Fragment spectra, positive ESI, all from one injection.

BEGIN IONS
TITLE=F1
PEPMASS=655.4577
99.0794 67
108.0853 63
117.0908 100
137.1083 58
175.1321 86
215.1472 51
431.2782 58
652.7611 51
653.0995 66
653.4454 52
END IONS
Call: Low-mass fragments fit 117.0908 C6H13O2+. Retention 553 s.

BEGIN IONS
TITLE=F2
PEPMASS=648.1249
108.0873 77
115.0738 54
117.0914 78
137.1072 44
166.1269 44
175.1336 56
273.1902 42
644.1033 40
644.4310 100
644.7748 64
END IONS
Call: Low-mass fragments fit 137.1072 C8H13N2+, 117.0914 C6H13O2+. Retention 553 s.

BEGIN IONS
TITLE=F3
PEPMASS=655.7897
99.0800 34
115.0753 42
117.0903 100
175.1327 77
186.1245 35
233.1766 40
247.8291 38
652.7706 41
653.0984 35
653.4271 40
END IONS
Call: Low-mass fragments fit 115.0753 C6H11O2+. Retention 554 s.

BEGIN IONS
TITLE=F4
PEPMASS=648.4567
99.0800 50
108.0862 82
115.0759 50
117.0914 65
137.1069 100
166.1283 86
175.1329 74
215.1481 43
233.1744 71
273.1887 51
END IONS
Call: Low-mass fragments fit 137.1069 C8H13N2+, 117.0914 C6H13O2+, 115.0759 C6H11O2+. Retention 555 s.

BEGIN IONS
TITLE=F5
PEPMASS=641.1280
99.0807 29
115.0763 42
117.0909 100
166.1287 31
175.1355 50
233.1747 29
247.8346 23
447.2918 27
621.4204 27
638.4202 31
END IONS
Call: Low-mass fragments fit 117.0909 C6H13O2+, 99.0807 C6H11O+. Retention 555 s.

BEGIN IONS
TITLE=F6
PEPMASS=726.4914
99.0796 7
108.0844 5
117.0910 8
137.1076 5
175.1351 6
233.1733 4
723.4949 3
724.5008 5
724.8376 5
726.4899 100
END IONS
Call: Low-mass fragments fit 137.1076 C8H13N2+, 117.0910 C6H13O2+. Retention 556 s.

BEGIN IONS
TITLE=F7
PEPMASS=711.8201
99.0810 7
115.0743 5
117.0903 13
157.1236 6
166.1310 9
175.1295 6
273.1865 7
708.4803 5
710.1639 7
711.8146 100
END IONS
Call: No confident match or formula. Retention 556 s.

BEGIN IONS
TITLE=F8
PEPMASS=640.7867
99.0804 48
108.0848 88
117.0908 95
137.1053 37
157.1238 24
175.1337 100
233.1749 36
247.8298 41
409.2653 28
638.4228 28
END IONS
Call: Low-mass fragments fit 117.0908 C6H13O2+, 99.0804 C6H11O+. Retention 556 s.

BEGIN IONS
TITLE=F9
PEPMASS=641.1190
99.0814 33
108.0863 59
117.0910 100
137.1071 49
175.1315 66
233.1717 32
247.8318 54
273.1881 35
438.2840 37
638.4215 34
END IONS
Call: Low-mass fragments fit 137.1071 C8H13N2+, 117.0910 C6H13O2+. Retention 558 s.

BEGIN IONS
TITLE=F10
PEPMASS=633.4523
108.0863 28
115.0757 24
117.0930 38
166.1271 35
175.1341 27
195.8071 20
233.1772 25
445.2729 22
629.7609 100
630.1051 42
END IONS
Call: Low-mass fragments fit 115.0757 C6H11O2+. Retention 558 s.

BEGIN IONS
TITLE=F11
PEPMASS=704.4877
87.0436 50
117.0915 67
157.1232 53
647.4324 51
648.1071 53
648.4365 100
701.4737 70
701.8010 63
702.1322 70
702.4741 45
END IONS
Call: Low-mass fragments fit 117.0915 C6H13O2+, 87.0436 C4H7O2+. Retention 558 s.

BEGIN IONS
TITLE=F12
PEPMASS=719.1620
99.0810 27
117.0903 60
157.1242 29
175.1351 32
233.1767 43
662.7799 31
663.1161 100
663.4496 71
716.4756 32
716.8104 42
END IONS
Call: Tentative composition C36H31O16+. A better scan would help confirm this. Much of the strong signal is not assigned to this ion. Retention 558 s.

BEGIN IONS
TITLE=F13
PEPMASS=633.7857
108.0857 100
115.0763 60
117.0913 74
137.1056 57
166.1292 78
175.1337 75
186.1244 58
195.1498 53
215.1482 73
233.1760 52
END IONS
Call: Low-mass fragments fit 117.0913 C6H13O2+. Retention 559 s.

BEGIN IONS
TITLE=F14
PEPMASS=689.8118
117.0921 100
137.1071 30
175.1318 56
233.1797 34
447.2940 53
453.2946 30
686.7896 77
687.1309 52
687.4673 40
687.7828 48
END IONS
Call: Low-mass fragments fit 137.1071 C8H13N2+. Retention 560 s.

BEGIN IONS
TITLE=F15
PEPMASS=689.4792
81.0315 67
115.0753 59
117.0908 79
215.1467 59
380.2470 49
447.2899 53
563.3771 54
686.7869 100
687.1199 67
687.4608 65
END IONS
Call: Low-mass fragments fit 117.0908 C6H13O2+, 115.0753 C6H11O2+. Retention 562 s.

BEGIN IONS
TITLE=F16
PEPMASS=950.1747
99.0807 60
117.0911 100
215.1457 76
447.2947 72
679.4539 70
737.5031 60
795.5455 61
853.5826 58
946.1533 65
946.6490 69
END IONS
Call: Low-mass fragments fit 117.0911 C6H13O2+, 99.0807 C6H11O+. Retention 562 s.

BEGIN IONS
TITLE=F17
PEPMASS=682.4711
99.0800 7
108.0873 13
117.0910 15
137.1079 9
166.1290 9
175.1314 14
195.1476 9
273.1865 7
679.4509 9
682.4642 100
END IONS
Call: Low-mass fragments fit 117.0910 C6H13O2+. Retention 563 s.

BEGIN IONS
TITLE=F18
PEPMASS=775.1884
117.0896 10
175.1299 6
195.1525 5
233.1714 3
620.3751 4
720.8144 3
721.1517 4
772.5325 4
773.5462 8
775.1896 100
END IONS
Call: Unknown. Retention 564 s.

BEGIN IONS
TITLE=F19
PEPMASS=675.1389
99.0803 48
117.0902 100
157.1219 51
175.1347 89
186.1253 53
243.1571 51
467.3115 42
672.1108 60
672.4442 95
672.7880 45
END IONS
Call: Low-mass fragments fit 157.1219 C9H17O2+, 99.0803 C6H11O+. Retention 565 s.

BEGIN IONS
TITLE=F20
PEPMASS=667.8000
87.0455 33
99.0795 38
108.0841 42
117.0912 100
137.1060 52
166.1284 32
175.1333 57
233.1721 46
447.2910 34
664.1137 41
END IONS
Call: Low-mass fragments fit 117.0912 C6H13O2+. Retention 566 s.

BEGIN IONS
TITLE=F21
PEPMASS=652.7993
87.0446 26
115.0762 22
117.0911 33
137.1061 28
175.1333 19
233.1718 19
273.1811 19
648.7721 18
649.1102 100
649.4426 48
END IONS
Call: Low-mass fragments fit 117.0911 C6H13O2+, 87.0446 C4H7O2+. Retention 568 s.

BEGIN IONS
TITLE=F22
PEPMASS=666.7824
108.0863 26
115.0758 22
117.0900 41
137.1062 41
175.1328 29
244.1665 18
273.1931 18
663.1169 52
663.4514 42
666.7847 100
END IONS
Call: Low-mass fragments fit 115.0758 C6H11O2+. Retention 569 s.

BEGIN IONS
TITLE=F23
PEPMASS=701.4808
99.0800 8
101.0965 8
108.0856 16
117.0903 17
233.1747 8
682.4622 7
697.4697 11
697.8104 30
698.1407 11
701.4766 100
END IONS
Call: Low-mass fragments fit 101.0965 C6H13O+. Retention 573 s.

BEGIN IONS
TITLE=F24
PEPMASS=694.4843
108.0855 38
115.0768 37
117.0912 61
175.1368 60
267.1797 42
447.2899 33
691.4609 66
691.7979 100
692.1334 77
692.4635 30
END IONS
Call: Low-mass fragments fit 117.0912 C6H13O2+. Retention 576 s.

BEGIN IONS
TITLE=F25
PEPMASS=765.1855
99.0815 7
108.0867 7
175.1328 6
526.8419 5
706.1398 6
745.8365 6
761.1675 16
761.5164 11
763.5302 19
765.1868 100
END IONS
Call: Tentative composition C32H38NaO20+. A better scan would help confirm this. Retention 576 s.

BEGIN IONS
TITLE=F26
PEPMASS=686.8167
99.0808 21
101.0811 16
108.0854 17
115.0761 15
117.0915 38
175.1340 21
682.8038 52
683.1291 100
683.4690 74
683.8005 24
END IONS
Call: Low-mass fragments fit 117.0915 C6H13O2+, 99.0808 C6H11O+. Retention 577 s.

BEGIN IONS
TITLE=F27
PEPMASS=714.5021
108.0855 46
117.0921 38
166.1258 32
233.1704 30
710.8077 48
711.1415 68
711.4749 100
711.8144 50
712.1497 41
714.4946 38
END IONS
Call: Unknown. Retention 577 s.

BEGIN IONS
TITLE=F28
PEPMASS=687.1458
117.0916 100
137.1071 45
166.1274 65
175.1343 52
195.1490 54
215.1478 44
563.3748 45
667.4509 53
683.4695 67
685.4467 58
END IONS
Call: Low-mass fragments fit 137.1071 C8H13N2+. Retention 578 s.

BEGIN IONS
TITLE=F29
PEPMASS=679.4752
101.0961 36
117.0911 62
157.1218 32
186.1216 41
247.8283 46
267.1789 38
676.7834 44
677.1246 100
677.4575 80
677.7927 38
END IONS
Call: Low-mass fragments fit 117.0911 C6H13O2+, 101.0961 C6H13O+. Retention 579 s.

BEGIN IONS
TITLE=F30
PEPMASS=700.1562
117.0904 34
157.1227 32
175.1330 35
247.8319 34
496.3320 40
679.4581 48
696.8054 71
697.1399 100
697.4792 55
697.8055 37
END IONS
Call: Low-mass fragments fit 157.1227 C9H17O2+. Retention 579 s.
